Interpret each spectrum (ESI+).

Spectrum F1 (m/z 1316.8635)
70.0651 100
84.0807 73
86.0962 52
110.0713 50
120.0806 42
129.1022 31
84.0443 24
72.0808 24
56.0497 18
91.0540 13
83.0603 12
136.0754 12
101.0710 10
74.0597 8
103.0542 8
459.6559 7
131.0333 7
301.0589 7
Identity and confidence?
Fragments with one fitting formula: 110.0713 C5H8N3+, 103.0542 C8H7+, 101.0710 C4H9N2O+, 91.0540 C7H7+, 86.0962 C5H12N+, 84.0807 C5H10N+, 84.0443 C4H6NO+, 83.0603 C4H7N2+, 74.0597 C3H8NO+, 72.0808 C4H10N+, 70.0651 C4H8N+, 56.0497 C3H6N+. Formula: undetermined. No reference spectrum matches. It comes off at 292 s.

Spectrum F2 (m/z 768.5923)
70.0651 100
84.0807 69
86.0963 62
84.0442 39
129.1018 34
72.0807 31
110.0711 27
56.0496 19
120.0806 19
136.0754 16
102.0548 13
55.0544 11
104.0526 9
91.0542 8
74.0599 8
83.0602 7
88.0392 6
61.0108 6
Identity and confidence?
Fragments with one fitting formula: 110.0711 C5H8N3+, 102.0548 C4H8NO2+, 91.0542 C7H7+, 88.0392 C3H6NO2+, 86.0963 C5H12N+, 84.0807 C5H10N+, 84.0442 C4H6NO+, 83.0602 C4H7N2+, 74.0599 C3H8NO+, 72.0807 C4H10N+, 70.0651 C4H8N+, 56.0496 C3H6N+, 55.0544 C4H7+. Formula: undetermined. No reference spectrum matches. It comes off at 293 s.

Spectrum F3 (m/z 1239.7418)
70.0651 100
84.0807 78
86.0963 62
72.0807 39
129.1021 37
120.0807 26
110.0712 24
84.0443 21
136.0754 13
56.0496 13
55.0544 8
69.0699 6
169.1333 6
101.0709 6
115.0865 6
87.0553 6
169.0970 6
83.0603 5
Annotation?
Fragments with one fitting formula: 169.1333 C9H17N2O+, 169.0970 C8H13N2O2+, 115.0865 C5H11N2O+, 110.0712 C5H8N3+, 101.0709 C4H9N2O+, 87.0553 C3H7N2O+, 86.0963 C5H12N+, 84.0807 C5H10N+, 84.0443 C4H6NO+, 83.0603 C4H7N2+, 72.0807 C4H10N+, 70.0651 C4H8N+, 69.0699 C5H9+, 56.0496 C3H6N+, 55.0544 C4H7+. Formula: undetermined. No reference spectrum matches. It comes off at 293 s.

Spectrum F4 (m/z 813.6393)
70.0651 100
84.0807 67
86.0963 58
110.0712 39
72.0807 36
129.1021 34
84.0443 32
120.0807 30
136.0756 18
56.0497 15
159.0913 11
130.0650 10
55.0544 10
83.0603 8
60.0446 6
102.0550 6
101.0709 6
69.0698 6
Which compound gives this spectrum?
Fragments with one fitting formula: 159.0913 C10H11N2+, 130.0650 C9H8N+, 110.0712 C5H8N3+, 102.0550 C4H8NO2+, 101.0709 C4H9N2O+, 86.0963 C5H12N+, 84.0807 C5H10N+, 84.0443 C4H6NO+, 83.0603 C4H7N2+, 72.0807 C4H10N+, 70.0651 C4H8N+, 69.0698 C5H9+, 60.0446 C2H6NO+, 56.0497 C3H6N+, 55.0544 C4H7+. Formula: undetermined. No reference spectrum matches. It comes off at 294 s.

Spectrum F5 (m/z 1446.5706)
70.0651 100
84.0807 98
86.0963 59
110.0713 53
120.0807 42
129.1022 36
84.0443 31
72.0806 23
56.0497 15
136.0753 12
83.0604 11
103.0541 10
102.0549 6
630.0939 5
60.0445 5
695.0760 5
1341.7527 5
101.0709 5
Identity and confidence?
Fragments with one fitting formula: 110.0713 C5H8N3+, 103.0541 C8H7+, 102.0549 C4H8NO2+, 86.0963 C5H12N+, 84.0807 C5H10N+, 84.0443 C4H6NO+, 83.0604 C4H7N2+, 72.0806 C4H10N+, 70.0651 C4H8N+, 60.0445 C2H6NO+, 56.0497 C3H6N+. Formula: undetermined. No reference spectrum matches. It comes off at 295 s.

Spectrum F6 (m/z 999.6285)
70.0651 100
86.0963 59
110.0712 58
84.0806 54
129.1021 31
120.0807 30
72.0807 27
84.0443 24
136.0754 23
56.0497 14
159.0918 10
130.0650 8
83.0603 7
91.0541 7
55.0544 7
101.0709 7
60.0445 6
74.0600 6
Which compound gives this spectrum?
Fragments with one fitting formula: 159.0918 C10H11N2+, 130.0650 C9H8N+, 110.0712 C5H8N3+, 101.0709 C4H9N2O+, 91.0541 C7H7+, 86.0963 C5H12N+, 84.0806 C5H10N+, 84.0443 C4H6NO+, 83.0603 C4H7N2+, 74.0600 C3H8NO+, 72.0807 C4H10N+, 70.0651 C4H8N+, 60.0445 C2H6NO+, 56.0497 C3H6N+, 55.0544 C4H7+. Formula: undetermined. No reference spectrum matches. It comes off at 296 s.

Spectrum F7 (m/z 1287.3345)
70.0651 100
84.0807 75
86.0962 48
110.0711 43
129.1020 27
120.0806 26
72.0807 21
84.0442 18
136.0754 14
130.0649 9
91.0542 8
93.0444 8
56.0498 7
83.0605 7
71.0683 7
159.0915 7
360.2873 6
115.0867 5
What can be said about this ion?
Fragments with one fitting formula: 159.0915 C10H11N2+, 130.0649 C9H8N+, 115.0867 C5H11N2O+, 110.0711 C5H8N3+, 93.0444 C5H5N2+, 91.0542 C7H7+, 86.0962 C5H12N+, 84.0807 C5H10N+, 84.0442 C4H6NO+, 83.0605 C4H7N2+, 72.0807 C4H10N+, 70.0651 C4H8N+, 56.0498 C3H6N+. Formula: undetermined. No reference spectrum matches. It comes off at 296 s.

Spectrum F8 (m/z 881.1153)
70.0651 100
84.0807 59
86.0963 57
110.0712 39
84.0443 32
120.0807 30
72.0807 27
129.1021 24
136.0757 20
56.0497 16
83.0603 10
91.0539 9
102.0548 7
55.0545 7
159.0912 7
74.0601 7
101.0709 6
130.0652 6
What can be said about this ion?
Fragments with one fitting formula: 159.0912 C10H11N2+, 130.0652 C9H8N+, 110.0712 C5H8N3+, 102.0548 C4H8NO2+, 101.0709 C4H9N2O+, 91.0539 C7H7+, 86.0963 C5H12N+, 84.0807 C5H10N+, 84.0443 C4H6NO+, 83.0603 C4H7N2+, 74.0601 C3H8NO+, 72.0807 C4H10N+, 70.0651 C4H8N+, 56.0497 C3H6N+, 55.0545 C4H7+. Formula: undetermined. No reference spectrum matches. It comes off at 297 s.

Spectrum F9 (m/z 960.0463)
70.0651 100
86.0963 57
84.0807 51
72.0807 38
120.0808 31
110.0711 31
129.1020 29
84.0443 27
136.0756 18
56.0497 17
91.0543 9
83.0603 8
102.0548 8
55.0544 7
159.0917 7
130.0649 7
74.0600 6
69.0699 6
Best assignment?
Fragments with one fitting formula: 159.0917 C10H11N2+, 130.0649 C9H8N+, 110.0711 C5H8N3+, 102.0548 C4H8NO2+, 91.0543 C7H7+, 86.0963 C5H12N+, 84.0807 C5H10N+, 84.0443 C4H6NO+, 83.0603 C4H7N2+, 74.0600 C3H8NO+, 72.0807 C4H10N+, 70.0651 C4H8N+, 69.0699 C5H9+, 56.0497 C3H6N+, 55.0544 C4H7+. Formula: undetermined. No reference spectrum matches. It comes off at 297 s.

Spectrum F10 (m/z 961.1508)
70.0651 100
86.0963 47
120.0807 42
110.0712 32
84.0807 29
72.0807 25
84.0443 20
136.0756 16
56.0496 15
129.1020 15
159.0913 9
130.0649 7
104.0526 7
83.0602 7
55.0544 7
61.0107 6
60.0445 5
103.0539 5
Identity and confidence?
Fragments with one fitting formula: 159.0913 C10H11N2+, 130.0649 C9H8N+, 110.0712 C5H8N3+, 86.0963 C5H12N+, 84.0807 C5H10N+, 84.0443 C4H6NO+, 83.0602 C4H7N2+, 72.0807 C4H10N+, 70.0651 C4H8N+, 60.0445 C2H6NO+, 56.0496 C3H6N+, 55.0544 C4H7+. Formula: undetermined. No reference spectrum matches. It comes off at 298 s.

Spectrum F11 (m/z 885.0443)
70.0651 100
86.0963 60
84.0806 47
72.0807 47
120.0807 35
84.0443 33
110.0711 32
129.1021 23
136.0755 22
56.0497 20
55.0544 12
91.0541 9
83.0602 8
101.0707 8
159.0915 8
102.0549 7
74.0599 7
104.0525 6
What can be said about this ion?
Fragments with one fitting formula: 159.0915 C10H11N2+, 110.0711 C5H8N3+, 102.0549 C4H8NO2+, 101.0707 C4H9N2O+, 91.0541 C7H7+, 86.0963 C5H12N+, 84.0806 C5H10N+, 84.0443 C4H6NO+, 83.0602 C4H7N2+, 74.0599 C3H8NO+, 72.0807 C4H10N+, 70.0651 C4H8N+, 56.0497 C3H6N+, 55.0544 C4H7+. Formula: undetermined. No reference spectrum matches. It comes off at 298 s.

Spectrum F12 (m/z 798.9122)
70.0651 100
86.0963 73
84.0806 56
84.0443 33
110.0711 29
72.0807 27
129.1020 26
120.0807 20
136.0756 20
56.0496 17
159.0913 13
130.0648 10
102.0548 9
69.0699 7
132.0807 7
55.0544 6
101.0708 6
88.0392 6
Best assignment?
Fragments with one fitting formula: 159.0913 C10H11N2+, 132.0807 C9H10N+, 130.0648 C9H8N+, 110.0711 C5H8N3+, 102.0548 C4H8NO2+, 101.0708 C4H9N2O+, 88.0392 C3H6NO2+, 86.0963 C5H12N+, 84.0806 C5H10N+, 84.0443 C4H6NO+, 72.0807 C4H10N+, 70.0651 C4H8N+, 69.0699 C5H9+, 56.0496 C3H6N+, 55.0544 C4H7+. Formula: undetermined. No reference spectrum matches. It comes off at 301 s.

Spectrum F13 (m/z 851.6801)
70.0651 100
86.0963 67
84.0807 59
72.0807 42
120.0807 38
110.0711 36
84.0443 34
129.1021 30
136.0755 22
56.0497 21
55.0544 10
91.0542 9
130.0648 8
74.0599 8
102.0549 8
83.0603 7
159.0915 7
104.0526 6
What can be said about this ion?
Fragments with one fitting formula: 159.0915 C10H11N2+, 130.0648 C9H8N+, 110.0711 C5H8N3+, 102.0549 C4H8NO2+, 91.0542 C7H7+, 86.0963 C5H12N+, 84.0807 C5H10N+, 84.0443 C4H6NO+, 83.0603 C4H7N2+, 74.0599 C3H8NO+, 72.0807 C4H10N+, 70.0651 C4H8N+, 56.0497 C3H6N+, 55.0544 C4H7+. Formula: undetermined. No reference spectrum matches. It comes off at 301 s.

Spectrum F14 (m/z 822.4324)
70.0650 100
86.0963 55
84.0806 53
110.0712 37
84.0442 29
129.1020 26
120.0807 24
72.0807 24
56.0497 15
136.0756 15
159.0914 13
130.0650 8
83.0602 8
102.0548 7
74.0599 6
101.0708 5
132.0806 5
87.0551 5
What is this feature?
Fragments with one fitting formula: 159.0914 C10H11N2+, 132.0806 C9H10N+, 130.0650 C9H8N+, 110.0712 C5H8N3+, 102.0548 C4H8NO2+, 101.0708 C4H9N2O+, 87.0551 C3H7N2O+, 86.0963 C5H12N+, 84.0806 C5H10N+, 84.0442 C4H6NO+, 83.0602 C4H7N2+, 74.0599 C3H8NO+, 72.0807 C4H10N+, 70.0650 C4H8N+, 56.0497 C3H6N+. Formula: undetermined. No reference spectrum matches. It comes off at 303 s.

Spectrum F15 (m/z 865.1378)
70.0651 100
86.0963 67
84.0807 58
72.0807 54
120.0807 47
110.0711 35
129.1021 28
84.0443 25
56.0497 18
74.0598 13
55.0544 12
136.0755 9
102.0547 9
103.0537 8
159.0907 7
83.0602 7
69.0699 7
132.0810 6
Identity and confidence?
Fragments with one fitting formula: 132.0810 C9H10N+, 110.0711 C5H8N3+, 103.0537 C8H7+, 102.0547 C4H8NO2+, 86.0963 C5H12N+, 84.0807 C5H10N+, 84.0443 C4H6NO+, 83.0602 C4H7N2+, 74.0598 C3H8NO+, 72.0807 C4H10N+, 70.0651 C4H8N+, 69.0699 C5H9+, 56.0497 C3H6N+, 55.0544 C4H7+. Formula: undetermined. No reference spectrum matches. It comes off at 303 s.

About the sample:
Sample origin: Mus musculus
Instrument: Q Exactive
Study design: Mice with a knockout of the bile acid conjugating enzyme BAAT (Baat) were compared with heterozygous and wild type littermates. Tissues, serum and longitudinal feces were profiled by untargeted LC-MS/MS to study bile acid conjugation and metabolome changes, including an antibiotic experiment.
Material: liver
Extract: 70% methanol
Project: BAAT knockout mouse metabolome
